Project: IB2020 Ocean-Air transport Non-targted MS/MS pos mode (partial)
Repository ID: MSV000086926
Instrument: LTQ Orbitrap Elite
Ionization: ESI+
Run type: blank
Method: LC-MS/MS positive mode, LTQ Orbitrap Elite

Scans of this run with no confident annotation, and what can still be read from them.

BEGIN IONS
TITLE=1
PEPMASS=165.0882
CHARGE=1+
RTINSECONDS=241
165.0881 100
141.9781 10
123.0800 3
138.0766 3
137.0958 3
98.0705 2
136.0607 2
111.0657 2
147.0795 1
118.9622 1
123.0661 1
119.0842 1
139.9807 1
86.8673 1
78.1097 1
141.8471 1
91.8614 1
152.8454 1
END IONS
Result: Ion formula probably C6H9N6+.

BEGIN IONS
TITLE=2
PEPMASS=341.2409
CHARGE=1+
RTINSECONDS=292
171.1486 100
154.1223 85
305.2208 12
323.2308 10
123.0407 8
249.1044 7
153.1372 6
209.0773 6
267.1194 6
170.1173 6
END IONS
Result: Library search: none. Formula: undetermined. Mass differences fit H2O to 323.2308.

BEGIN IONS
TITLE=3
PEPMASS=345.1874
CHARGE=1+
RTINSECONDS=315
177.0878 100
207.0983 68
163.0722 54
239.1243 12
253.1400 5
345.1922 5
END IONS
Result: Ion formula probably C15H30NaO7+. This scan alone may not settle the call. Confidence 0.57.
Candidates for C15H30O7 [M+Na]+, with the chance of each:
- 28% CCCCOCCOCCOCCOCCOCCC(=O)O
- 72% not listed

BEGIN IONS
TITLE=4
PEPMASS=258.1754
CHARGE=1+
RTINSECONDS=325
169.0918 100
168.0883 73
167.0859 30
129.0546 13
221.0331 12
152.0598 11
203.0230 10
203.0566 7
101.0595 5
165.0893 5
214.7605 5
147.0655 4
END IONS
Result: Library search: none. Formula: undetermined.

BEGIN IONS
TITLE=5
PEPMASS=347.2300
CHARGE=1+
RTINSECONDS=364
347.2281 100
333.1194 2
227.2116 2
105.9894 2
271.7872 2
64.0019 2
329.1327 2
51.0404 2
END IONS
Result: Ion formula probably C18H32N2NaO3+. Another ion of the same compound would help confirm this.

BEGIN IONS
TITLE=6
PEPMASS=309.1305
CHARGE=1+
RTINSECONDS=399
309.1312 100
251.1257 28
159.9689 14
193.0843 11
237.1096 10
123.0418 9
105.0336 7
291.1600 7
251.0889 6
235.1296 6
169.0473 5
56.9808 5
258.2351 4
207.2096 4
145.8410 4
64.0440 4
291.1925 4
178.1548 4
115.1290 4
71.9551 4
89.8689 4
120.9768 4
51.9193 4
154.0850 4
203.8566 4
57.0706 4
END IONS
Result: Ion formula probably C14H22NaO6+.

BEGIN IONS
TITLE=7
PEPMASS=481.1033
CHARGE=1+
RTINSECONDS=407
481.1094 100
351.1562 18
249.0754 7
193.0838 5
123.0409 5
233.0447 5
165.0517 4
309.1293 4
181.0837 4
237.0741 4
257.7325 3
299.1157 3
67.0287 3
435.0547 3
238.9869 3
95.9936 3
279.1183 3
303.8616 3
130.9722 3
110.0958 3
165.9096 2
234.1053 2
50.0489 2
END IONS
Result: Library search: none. Formula: undetermined.

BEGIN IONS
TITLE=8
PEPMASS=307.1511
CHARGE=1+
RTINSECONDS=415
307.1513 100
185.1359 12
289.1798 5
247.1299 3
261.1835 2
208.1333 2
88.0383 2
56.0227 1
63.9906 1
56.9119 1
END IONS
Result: Ion formula probably C15H24NaO5+. This scan alone may not settle the call.
